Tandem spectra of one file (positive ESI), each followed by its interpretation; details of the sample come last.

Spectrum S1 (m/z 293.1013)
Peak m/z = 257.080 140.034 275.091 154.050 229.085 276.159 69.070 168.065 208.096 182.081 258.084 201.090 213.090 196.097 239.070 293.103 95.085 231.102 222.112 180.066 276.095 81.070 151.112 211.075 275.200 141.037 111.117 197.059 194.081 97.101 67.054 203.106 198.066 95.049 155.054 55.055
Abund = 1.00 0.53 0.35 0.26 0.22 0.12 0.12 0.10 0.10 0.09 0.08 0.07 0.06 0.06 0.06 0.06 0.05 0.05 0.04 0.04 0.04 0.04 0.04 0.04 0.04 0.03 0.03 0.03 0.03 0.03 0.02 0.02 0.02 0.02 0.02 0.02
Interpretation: Tentatively Altenuene, COc1cc(O)c2c(c1)C1=CC(O)C(O)CC1(C)OC2=O or a related isomer (C15H16O6, [M+H]+). Observed at 9.2 min.
Peaks: 69.070 = C5H9+; 81.070 = C6H9+; 95.085 = C7H11+ (C8H6O6 lost); 201.090 = C13H13O2+ (C2H4O4 lost); 211.075 = C14H11O2+ (CH6O4 lost); 213.090 = C14H13O2+ (CH4O4 lost); 229.085 = C14H13O3+ (CH2O2 + H2O lost); 231.102 = C14H15O3+ (CH2O3 lost); 239.070 = C15H11O3+ (3 H2O lost); 257.080 = C15H13O4+ (2 H2O lost); 275.091 = C15H15O5+ (H2O lost); 293.103 = C15H17O6+ precursor
Ranked candidates for C15H16O6 [M+H]+: Altenuene, COc1cc(O)c2c(c1)C1=CC(O)C(O)CC1(C)OC2=O, p=49%; something else, p=51%

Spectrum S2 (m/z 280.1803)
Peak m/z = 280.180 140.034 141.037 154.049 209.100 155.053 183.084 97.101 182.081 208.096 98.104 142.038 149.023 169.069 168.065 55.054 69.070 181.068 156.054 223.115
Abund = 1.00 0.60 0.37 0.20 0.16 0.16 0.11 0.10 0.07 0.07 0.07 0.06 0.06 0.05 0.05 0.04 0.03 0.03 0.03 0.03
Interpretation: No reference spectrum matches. Formula: undetermined. Low-mass fragments fit 97.101 C7H13+, 69.070 C5H9+, 55.054 C4H7+. Observed at 9.2 min.

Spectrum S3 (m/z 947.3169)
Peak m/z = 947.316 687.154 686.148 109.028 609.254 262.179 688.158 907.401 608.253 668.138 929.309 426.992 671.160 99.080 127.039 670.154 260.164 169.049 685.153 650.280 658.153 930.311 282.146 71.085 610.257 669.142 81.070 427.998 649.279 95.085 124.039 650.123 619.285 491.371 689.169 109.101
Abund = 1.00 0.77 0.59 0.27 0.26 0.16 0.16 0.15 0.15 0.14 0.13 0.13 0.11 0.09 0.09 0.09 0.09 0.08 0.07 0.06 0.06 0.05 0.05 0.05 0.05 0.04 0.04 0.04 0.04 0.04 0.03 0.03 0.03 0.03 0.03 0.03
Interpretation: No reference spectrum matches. Formula: undetermined. Low-mass fragments fit 127.039 C6H7O3+, 109.028 C6H5O2+, 99.080 C6H11O+, 81.070 C6H9+, 71.085 C5H11+. Observed at 9.3 min.

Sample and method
Sample origin: Alternaria
Acquired on: Q Exactive
Method: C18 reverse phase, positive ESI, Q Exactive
Time: 3 weeks
Material: fungal culture extract
Extract: ethyl acetate
Study: Chemical and Genetic Fungal Diversity
Repository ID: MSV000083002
